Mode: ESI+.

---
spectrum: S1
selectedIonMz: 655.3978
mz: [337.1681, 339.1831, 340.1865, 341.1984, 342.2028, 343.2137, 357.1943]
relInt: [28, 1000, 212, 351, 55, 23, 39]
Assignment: Best ion formula, uncertain: C40H56NaO6+. RT 4.7 min.

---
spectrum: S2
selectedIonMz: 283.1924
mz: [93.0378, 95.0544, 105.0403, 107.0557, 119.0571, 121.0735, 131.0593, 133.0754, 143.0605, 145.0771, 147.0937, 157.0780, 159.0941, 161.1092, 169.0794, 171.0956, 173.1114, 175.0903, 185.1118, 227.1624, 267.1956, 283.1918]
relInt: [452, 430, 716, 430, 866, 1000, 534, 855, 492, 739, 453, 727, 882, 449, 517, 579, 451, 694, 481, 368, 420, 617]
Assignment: Low-mass fragments fit 143.0605 C9H7N2+. Formula: undetermined. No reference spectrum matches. RT 5.1 min.

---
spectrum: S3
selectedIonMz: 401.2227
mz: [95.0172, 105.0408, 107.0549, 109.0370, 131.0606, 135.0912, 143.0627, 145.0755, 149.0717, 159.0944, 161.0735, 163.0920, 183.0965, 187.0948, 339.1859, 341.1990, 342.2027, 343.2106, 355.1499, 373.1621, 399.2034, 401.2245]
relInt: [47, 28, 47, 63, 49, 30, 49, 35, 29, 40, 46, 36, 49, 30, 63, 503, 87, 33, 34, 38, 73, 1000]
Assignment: Low-mass fragments fit 135.0912 C8H11N2+, 131.0606 C8H7N2+. Formula: undetermined. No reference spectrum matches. RT 4.9 min.

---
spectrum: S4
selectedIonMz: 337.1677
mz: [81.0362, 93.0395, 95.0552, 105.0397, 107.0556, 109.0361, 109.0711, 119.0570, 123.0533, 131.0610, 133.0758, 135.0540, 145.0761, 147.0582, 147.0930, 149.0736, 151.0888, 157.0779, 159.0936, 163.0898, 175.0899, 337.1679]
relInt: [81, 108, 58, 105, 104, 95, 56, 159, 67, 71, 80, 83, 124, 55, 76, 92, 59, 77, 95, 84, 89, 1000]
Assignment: Low-mass fragments fit 133.0758 C8H9N2+. Formula: undetermined. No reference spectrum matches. RT 5.2 min.

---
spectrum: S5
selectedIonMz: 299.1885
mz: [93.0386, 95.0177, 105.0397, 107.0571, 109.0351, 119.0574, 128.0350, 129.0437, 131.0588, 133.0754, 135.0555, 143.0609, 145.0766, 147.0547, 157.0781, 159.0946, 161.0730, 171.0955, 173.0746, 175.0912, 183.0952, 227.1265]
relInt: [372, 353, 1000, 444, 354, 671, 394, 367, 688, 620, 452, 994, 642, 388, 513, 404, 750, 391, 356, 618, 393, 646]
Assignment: Low-mass fragments fit 143.0609 C9H7N2+. Formula: undetermined. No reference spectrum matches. RT 4.9 min.

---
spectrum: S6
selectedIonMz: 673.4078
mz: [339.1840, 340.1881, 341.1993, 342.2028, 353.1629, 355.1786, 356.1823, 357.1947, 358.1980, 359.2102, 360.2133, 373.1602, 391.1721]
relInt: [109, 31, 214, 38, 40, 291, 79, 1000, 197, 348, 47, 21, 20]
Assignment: Best ion formula, uncertain: C40H58NaO7+. Another ion of the same compound would help confirm this. Much of the strong signal is not assigned to this ion. RT 4.5 min.

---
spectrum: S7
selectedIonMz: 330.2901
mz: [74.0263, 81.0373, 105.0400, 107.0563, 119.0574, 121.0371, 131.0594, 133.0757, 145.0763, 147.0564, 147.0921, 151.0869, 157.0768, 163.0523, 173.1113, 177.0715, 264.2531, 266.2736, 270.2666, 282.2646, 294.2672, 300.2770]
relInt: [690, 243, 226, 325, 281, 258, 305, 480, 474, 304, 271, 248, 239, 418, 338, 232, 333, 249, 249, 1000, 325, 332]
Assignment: Mass differences fit 2 H2O to 294.2672, CH2O2 + H2O to 266.2736. Low-mass fragments fit 133.0757 C8H9N2+. Formula: undetermined. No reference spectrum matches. RT 5.2 min.

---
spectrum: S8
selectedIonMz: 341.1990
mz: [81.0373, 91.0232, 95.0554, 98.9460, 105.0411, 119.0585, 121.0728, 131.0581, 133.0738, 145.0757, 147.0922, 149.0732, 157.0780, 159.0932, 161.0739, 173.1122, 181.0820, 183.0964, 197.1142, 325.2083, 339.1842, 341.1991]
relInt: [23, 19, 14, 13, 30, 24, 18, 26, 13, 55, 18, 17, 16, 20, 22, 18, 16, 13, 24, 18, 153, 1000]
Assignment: Formula: undetermined. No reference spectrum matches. RT 5.3 min.

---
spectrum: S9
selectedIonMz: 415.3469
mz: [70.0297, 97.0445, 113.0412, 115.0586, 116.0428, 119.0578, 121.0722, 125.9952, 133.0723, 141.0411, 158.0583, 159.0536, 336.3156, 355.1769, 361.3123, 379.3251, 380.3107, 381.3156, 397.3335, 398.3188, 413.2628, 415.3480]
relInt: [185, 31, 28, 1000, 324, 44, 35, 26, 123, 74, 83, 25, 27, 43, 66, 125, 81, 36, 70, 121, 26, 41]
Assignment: Mass differences fit NH3 to 398.3188, 2 H2O to 379.3251. Formula: undetermined. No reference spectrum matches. RT 5.2 min.

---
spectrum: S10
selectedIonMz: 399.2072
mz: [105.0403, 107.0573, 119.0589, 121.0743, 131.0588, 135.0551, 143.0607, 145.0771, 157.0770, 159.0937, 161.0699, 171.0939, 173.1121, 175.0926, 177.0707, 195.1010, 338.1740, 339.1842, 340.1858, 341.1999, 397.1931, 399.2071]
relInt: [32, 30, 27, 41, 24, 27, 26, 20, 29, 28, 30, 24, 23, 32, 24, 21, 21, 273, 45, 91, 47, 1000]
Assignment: Mass differences fit C2H4O2 to 339.1842. Low-mass fragments fit 143.0607 C9H7N2+. Formula: undetermined. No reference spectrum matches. RT 5.0 min.

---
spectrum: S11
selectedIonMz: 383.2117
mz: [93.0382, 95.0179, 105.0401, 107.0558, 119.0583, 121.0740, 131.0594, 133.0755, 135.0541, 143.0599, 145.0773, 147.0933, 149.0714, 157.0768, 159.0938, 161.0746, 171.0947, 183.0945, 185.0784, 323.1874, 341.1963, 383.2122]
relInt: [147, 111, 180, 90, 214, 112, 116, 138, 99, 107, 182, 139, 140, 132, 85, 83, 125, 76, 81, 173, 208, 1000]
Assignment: Best ion formula, uncertain: C26H27N2O+. Possibly formed in the source. RT 4.8 min.

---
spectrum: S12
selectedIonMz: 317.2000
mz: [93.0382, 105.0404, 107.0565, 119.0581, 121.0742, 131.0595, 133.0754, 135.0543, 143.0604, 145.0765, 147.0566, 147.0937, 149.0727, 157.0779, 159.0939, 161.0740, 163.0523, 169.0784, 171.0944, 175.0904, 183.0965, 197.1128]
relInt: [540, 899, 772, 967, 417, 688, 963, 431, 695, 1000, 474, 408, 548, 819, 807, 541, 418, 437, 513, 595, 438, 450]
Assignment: Low-mass fragments fit 143.0604 C9H7N2+. Formula: undetermined. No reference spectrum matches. RT 5.2 min.

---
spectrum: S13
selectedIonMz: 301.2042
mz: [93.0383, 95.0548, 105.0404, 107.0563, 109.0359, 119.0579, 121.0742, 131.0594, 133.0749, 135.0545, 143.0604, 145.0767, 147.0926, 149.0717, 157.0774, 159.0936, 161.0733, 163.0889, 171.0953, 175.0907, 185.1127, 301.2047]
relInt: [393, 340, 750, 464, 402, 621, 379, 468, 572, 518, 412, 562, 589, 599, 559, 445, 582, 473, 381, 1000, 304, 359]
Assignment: Low-mass fragments fit 143.0604 C9H7N2+. Formula: undetermined. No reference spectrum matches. RT 5.1 min.

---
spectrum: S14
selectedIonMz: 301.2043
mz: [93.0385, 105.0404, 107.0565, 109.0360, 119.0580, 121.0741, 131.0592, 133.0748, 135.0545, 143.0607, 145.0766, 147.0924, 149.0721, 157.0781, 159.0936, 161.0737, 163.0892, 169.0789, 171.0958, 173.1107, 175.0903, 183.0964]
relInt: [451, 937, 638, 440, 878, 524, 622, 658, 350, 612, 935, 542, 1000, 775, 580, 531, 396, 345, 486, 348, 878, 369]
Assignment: Low-mass fragments fit 143.0607 C9H7N2+. Formula: undetermined. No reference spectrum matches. RT 4.7 min.

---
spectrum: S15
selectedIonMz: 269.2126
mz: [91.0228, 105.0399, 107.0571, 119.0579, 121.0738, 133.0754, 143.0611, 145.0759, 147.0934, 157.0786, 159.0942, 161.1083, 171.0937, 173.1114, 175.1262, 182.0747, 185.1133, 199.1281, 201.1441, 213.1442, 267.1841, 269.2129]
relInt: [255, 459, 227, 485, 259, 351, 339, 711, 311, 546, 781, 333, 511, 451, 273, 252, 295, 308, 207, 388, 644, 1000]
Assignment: Formula: undetermined. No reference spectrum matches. RT 5.3 min.

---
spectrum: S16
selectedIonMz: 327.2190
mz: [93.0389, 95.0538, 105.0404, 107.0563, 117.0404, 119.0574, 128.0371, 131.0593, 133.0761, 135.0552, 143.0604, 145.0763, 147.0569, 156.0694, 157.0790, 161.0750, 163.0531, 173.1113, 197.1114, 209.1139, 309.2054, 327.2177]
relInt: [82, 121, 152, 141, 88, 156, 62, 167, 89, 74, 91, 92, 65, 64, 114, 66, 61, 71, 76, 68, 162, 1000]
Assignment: Low-mass fragments fit 143.0604 C9H7N2+, 133.0761 C8H9N2+. Formula: undetermined. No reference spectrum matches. RT 5.3 min.

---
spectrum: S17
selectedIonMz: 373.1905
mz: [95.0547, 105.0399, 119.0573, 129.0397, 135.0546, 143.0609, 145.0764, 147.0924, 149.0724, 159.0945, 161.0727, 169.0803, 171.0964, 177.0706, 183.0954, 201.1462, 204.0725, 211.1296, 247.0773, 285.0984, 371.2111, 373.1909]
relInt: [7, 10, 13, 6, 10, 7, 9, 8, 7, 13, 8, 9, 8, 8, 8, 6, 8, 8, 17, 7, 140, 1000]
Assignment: Low-mass fragments fit 143.0609 C9H7N2+. Formula: undetermined. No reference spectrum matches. RT 4.7 min.

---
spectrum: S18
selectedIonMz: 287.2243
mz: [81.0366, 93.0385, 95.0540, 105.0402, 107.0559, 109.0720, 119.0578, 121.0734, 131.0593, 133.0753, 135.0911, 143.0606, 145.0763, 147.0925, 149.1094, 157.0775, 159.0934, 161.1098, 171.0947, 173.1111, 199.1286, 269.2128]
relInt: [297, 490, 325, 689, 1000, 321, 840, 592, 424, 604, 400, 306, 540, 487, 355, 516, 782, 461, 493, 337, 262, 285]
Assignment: Mass differences fit H2O to 269.2128. Low-mass fragments fit 143.0606 C9H7N2+, 135.0911 C8H11N2+. Formula: undetermined. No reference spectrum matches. RT 5.4 min.

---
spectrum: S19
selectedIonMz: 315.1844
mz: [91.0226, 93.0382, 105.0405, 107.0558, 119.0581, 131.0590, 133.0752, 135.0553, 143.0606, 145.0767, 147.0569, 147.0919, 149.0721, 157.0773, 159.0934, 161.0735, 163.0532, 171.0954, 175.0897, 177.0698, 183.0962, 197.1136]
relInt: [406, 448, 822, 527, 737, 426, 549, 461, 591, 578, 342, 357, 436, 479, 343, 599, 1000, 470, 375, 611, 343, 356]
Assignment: Low-mass fragments fit 143.0606 C9H7N2+. Formula: undetermined. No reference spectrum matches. RT 5.2 min.

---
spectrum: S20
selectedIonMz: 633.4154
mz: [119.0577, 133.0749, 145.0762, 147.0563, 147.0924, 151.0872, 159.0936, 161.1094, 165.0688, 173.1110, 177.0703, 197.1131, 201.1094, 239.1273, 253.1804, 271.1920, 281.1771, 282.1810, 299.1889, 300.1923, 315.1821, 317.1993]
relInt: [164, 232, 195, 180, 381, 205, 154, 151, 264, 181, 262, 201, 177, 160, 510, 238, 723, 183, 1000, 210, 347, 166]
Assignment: Best ion formula, uncertain: C40H57O6+. Another ion of the same compound would help confirm this. Much of the strong signal is not assigned to this ion. RT 4.7 min.

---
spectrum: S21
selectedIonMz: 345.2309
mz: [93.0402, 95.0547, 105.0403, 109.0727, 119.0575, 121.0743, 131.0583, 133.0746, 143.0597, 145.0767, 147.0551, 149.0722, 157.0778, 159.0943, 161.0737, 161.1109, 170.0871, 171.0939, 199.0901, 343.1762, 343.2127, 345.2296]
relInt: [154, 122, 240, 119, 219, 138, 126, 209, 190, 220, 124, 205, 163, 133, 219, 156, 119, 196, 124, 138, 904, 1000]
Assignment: Formula: undetermined. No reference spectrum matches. RT 4.5 min.

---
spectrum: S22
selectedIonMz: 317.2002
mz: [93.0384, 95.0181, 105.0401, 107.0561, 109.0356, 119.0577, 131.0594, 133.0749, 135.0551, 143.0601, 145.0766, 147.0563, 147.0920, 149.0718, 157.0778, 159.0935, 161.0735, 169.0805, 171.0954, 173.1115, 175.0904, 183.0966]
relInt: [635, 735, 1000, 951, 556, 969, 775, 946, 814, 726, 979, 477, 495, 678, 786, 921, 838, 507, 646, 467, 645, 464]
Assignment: Low-mass fragments fit 143.0601 C9H7N2+. Formula: undetermined. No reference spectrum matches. RT 4.9 min.

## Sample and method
Source: Sarcophyton trocheliophorum
Mass spectrometer: maXis
This injection: material: soft coral tissue, dried; method: C18 reverse phase, ESI positive, maXis; extract: dichloromethane-methanol (1:1); latitude and longitude as deposited: 7.31 N, 134.52 E
Dataset: Sarcophyton coral samples from Palau
Repository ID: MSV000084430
